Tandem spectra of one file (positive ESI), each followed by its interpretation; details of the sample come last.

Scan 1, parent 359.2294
84.039=187
84.081=245 C5H10N+
110.069=497 C5H8N3+
115.088=101
129.102=225 C6H13N2O+
136.071=124 C3H10N3O3+
139.049=365 C6H7N2O2+
155.082=124
156.076=106 C6H10N3O2+
159.092=120
167.043=422 C7H7N2O3+
175.115=120
181.057=291
187.106=149 C8H15N2O3+
197.126=128
201.121=111 C9H17N2O3+
203.119=264
209.055=1000
210.057=98
221.103=182
226.122=112 C15H16NO+
227.069=228
228.128=92
231.122=148 C11H19O5+
267.120=90
269.159=136 C12H21N4O3+
285.092=105
328.168=110
Result: Likely formula C16H30N4O5 ([M+H]+, ion C16H31N4O5+). This scan alone may not settle the call. Elutes at 2.5 min.

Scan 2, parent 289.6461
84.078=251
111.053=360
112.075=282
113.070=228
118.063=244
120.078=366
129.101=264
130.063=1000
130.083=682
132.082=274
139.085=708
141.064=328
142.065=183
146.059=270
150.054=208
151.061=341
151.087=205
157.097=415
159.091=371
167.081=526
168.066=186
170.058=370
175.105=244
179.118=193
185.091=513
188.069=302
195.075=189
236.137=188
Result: Formula: undetermined. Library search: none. Elutes at 2.3 min.

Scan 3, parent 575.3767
86.094=169
118.084=91
120.080=199 C8H10N+
129.102=115 C6H13N2O+
171.110=318
175.107=412 C7H15N2O3+
185.091=178 C8H13N2O3+
203.102=111
216.096=110
217.084=102
217.098=101 C17H13+
217.133=596 C13H17N2O+
226.118=189 C10H16N3O3+
229.154=713 C11H21N2O3+
234.108=102 C8H16N3O5+
245.127=355 C14H17N2O2+
268.127=102 C12H18N3O4+
288.191=615 C13H26N3O4+
312.195=173 C20H26NO2+
323.171=98
331.160=523 C13H23N4O6+
332.127=229
332.165=113
350.137=108
376.189=248
428.214=1000
429.212=237
514.289=160
Result: Best ion formula, uncertain: C26H51N6O8+. Elutes at 2.2 min.

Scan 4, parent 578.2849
120.046=60 C4H10NOS+
130.085=68 C6H12NO2+
155.081=47 C7H11N2O2+
157.096=42 C7H13N2O2+
167.081=73 C8H11N2O2+
175.106=83
181.096=68 C9H13N2O2+
185.091=270 C8H13N2O3+
203.102=135 C8H15N2O4+
224.102=48 C10H14N3O3+
229.154=1000 C11H21N2O3+
230.158=152
245.094=68
259.075=147
267.134=103
268.131=155
286.140=50
288.101=53
312.191=225
313.193=46
332.128=211 C13H22N3O5S+
350.138=168 C13H24N3O6S+
358.179=81
376.191=274
377.192=57
514.287=189
515.291=49
578.285=42 C24H44N5O9S+ (precursor)
Result: Likely formula C24H43N5O9S ([M+H]+, ion C24H44N5O9S+). Elutes at 2.3 min.

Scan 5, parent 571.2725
129.100=14
155.116=15
185.055=125
185.162=27
187.107=1000 C8H15N2O3+
188.110=91
197.129=14
227.107=18
240.097=96 C10H14N3O4+
241.096=14
242.077=23
244.128=54 C10H18N3O4+
258.109=127
259.115=24
268.093=481
269.096=89
286.103=314 C11H16N3O6+
286.179=31
287.109=36
313.150=17
331.168=14
339.167=80 C15H23N4O5+
340.176=15
357.177=26
367.162=113
368.164=26
385.173=30
428.214=20
Result: Likely formula C24H38N6O10 ([M+H]+, ion C24H39N6O10+). Elutes at 2.0 min.

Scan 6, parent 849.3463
203.103=148
229.154=71 C11H21N2O3+
231.097=267
242.149=182 C11H20N3O3+
244.093=231
245.076=572
262.103=463
328.115=108
346.125=462
358.160=408
359.164=69
374.119=91
375.188=288
447.172=143
457.157=171
475.167=900
476.171=146
486.221=91
542.247=69
560.255=245
570.240=203
588.251=562
589.253=146
605.277=79
698.299=108
716.309=352
717.309=124
849.347=1000 C33H53N8O18+ (precursor)
Result: Best ion formula, uncertain: C33H53N8O18+. Elutes at 2.0 min.

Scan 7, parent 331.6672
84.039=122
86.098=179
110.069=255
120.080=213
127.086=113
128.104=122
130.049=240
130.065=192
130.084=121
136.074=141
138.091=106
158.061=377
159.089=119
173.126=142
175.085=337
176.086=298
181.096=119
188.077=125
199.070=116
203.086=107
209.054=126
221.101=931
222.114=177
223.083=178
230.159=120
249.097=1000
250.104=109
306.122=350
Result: Fragments with one fitting formula: 130.065 C9H8N+. Often a marker: 130.065 (indole methylene); isomers are possible. Formula: undetermined. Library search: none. Elutes at 2.7 min.

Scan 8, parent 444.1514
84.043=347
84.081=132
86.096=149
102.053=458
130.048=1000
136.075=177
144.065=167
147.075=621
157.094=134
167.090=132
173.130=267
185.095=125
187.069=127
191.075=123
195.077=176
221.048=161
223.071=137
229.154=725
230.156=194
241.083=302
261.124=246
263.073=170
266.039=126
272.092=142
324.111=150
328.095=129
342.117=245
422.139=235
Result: Fragments with one fitting formula: 147.075 C5H11N2O3+, 144.065 C6H10NO3+, 102.053 C4H8NO2+, 86.096 C5H12N+, 84.081 C5H10N+. Formula: undetermined. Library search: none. Elutes at 2.0 min.

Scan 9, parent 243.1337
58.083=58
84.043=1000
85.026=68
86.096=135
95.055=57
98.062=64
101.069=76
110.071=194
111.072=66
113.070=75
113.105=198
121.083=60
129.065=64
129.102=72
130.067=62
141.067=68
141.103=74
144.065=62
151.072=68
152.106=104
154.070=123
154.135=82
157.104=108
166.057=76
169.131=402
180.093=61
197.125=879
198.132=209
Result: Likely formula C11H18N2O4 ([M+H]+, ion C11H19N2O4+). Elutes at 2.3 min.

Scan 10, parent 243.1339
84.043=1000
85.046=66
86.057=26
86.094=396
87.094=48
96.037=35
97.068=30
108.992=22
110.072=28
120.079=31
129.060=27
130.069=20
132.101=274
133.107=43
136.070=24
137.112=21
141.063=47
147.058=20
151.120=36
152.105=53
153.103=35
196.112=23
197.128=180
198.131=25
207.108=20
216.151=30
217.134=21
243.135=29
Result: Composition C11H19N2O4+; not identified further. This scan alone may not settle the call. Elutes at 2.7 min.

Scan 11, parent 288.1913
84.077=155
86.094=535
110.072=155
111.091=186 C6H11N2+
112.074=260 C6H10NO+
113.069=157 C5H9N2O+
120.078=440
129.103=278 C6H13N2O+
130.063=1000 C9H8N+
130.084=679 C6H12NO2+
132.078=224
139.085=406 C7H11N2O+
141.065=348 C6H9N2O2+
146.056=164 C4H8N3O3+
151.063=281
157.098=375
159.089=413 C10H11N2+
165.101=161
167.079=311
168.064=174
170.058=232
175.106=308 C7H15N2O3+
181.098=149
185.092=600 C8H13N2O3+
188.069=299
224.100=175
236.141=274
254.149=198 C12H20N3O3+
Result: Likely formula C13H25N3O4 ([M+H]+, ion C13H26N3O4+). This scan alone may not settle the call. Elutes at 2.3 min.
Candidates for C13H25N3O4 [M+H]+, with the chance of each: Leu-Gly-Val, CC(C)CC(N)C(=O)NCC(=O)NC(C(=O)O)C(C)C, p=16%; Ile-Gly-Val, CCC(C)C(N)C(=O)NCC(=O)NC(C(=O)O)C(C)C, p=6%; Gly-Ile-Val, CCC(C)C(NC(=O)CN)C(=O)NC(C(=O)O)C(C)C, p=6%; Gly-Leu-Val, CC(C)CC(NC(=O)CN)C(=O)NC(C(=O)O)C(C)C, p=4%; none of these, p=68%

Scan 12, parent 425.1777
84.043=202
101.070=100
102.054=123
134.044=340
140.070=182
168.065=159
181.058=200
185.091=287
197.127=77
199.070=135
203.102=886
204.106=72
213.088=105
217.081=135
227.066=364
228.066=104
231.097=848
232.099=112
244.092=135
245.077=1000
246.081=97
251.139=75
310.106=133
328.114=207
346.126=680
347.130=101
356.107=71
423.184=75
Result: Precursor loses C12H20O10 to 101.070. Fragments with one fitting formula: 102.054 C4H8NO2+, 101.070 C4H9N2O+. Formula: undetermined. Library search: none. Elutes at 2.0 min.

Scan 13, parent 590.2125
102.055=543 C4H8NO2+
130.045=118
148.059=483
155.082=131
167.080=593 C8H11N2O2+
168.084=167
183.107=132 C4H15N4O4+
196.080=89 C6H14NO6+
203.105=158 C13H15O2+
215.085=437
215.138=1000 C10H19N2O3+
216.098=102 C8H14N3O4+
216.141=368
217.119=184 C9H17N2O4+
219.099=737
228.138=106 C15H18NO+
229.116=124
230.114=111
240.096=120 C10H14N3O4+
243.083=410
259.135=105 C13H23O3S+
286.138=129
344.128=218
346.105=97
371.197=133
372.126=509
373.128=180
443.167=137
Result: Likely formula C23H35N5O11S ([M+H]+, ion C23H36N5O11S+). Class: Polypeptides. This scan alone may not settle the call. Elutes at 2.4 min.
Candidates for C23H35N5O11S [M+H]+, with the chance of each: CSCCC(NC(=O)C1CCC(=O)N1)C(=O)NC(CCC(=O)O)C(=O)NC(C)C(=O)NC(CCC(=O)O)C(=O)O (in silico), p=21%; none of these, p=79%

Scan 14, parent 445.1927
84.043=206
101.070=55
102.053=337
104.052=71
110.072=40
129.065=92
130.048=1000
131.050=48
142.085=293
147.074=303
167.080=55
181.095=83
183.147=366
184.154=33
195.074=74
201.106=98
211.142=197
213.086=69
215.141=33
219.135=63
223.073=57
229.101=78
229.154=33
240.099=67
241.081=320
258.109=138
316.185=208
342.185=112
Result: Fragments with one fitting formula: 147.074 C5H11N2O3+, 102.053 C4H8NO2+, 101.070 C4H9N2O+. Formula: undetermined. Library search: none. Elutes at 2.4 min.

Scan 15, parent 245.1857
84.042=281
84.062=66
84.078=49
86.095=1000 C5H12N+
87.097=245
92.044=58
98.060=52 C5H8NO+
101.073=61
103.057=88
107.050=84 C7H7O+
110.066=55
117.930=52
120.080=250 C8H10N+
129.067=129 C5H9N2O2+
130.051=127
130.067=237
131.852=58
137.005=53
139.998=55
152.109=96
168.053=79
169.131=95 C9H17N2O+
174.949=56
197.128=272 C10H17N2O2+
198.131=174
207.116=56
231.097=49
245.186=59 C12H25N2O3+ (precursor)
Result: Likely formula C12H24N2O3 ([M+H]+, ion C12H25N2O3+). Class: Carboxylic acids and derivatives. Elutes at 2.1 min.

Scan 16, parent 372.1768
84.042=1000
84.081=50 C5H10N+
85.046=55
86.095=760 C5H12N+
87.097=72
102.053=602 C4H8NO2+
110.069=86
111.073=35
113.067=58
129.063=171
129.101=130 C6H13N2O+
130.048=706 C5H8NO3+
131.055=60
136.074=79 C8H10NO+
141.065=136 C6H9N2O2+
148.060=432 C5H10NO4+
149.062=43
152.108=57
166.059=36
169.132=50 C9H17N2O+
185.125=69
197.127=795 C10H17N2O2+
198.132=103
215.139=156 C10H19N2O3+
216.146=35
225.123=34
227.112=40
283.086=33
Result: Likely formula C16H25N3O7 ([M+H]+, ion C16H26N3O7+). Class: Polypeptides. Elutes at 2.4 min.
Candidates, with the chance of each: CC(C)CC(NC(=O)C1CCC(=O)N1)C(=O)NC(CCC(=O)O)C(=O)O as [M+H]+ (in silico), p=15%; Glu-Leu-Glu, CC(C)CC(NC(=O)C(N)CCC(=O)O)C(=O)NC(CCC(=O)O)C(=O)O as [M+H-H2O]+, p=10%; none of these, p=75%

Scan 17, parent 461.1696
84.043=52
90.054=19
102.053=154
104.052=27
122.059=24
130.047=31
139.082=24
142.084=17
147.074=29
155.081=91 C7H11N2O2+
167.081=1000 C8H11N2O2+
168.084=78
183.076=16
195.076=71 C9H11N2O3+
197.130=23
201.086=475 C8H13N2O4+
202.089=43
215.084=135
217.081=20
219.098=22
226.120=17
233.098=19
241.078=26
243.080=89
244.085=18
324.123=16
344.128=33
372.126=20
Result: Best ion formula, uncertain: C18H29N4O8S+. Elutes at 2.3 min.

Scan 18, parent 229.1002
84.042=18
86.097=10
97.076=12
98.062=10
120.078=11
125.069=391 C6H9N2O+
126.072=33
153.063=21
153.101=110 C8H13N2O+
154.105=18
181.097=1000 C9H13N2O2+
182.097=72
183.098=10
Result: [M+H]+ of C10H16N2O2S; a weak lead is cyclo(methionylpropyl), CSCCC1NC(=O)C2CCCN2C1=O or something close to it. Elutes at 2.5 min.
Candidates for C10H16N2O2S [M+H]+, with the chance of each: cyclo(methionylpropyl), CSCCC1NC(=O)C2CCCN2C1=O, p=60%; none of these, p=40%

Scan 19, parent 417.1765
97.071=26
125.069=366 C6H9N2O+
127.089=30
129.100=69 C6H13N2O+
130.064=160 C9H8N+
132.079=150 C9H10N+
144.079=221 C10H10N+
145.087=25
148.060=61 C5H10NO4+
155.087=34
159.091=1000 C10H11N2+
160.094=88
170.058=242
171.074=35
187.083=33
187.143=55 C9H19N2O2+
211.122=54 C14H15N2+
256.145=521
257.146=66
261.086=27
284.139=136 C16H18N3O2+
285.150=36
303.097=715 C15H15N2O5+
304.102=108
305.097=44
320.125=112
321.125=25
417.176=71 C20H25N4O6+ (precursor)
Result: Likely O=C(O)CC(NC(=O)C(Cc1c[nH]c2ccccc12)NC(=O)C1CCCN1)C(=O)O or a close isomer (C20H24N4O6, [M+H]+). Elutes at 2.0 min.
Candidates for C20H24N4O6 [M+H]+, with the chance of each: O=C(O)CC(NC(=O)C(Cc1c[nH]c2ccccc12)NC(=O)C1CCCN1)C(=O)O, p=75%; none of these, p=25%

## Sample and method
Organism or sample type: Staphylococcus aureus
Instrument: impact
Sample: method: positive polarity, MS2; time: 0.75 h; strain: D592; medium: CA-MHB
Dataset: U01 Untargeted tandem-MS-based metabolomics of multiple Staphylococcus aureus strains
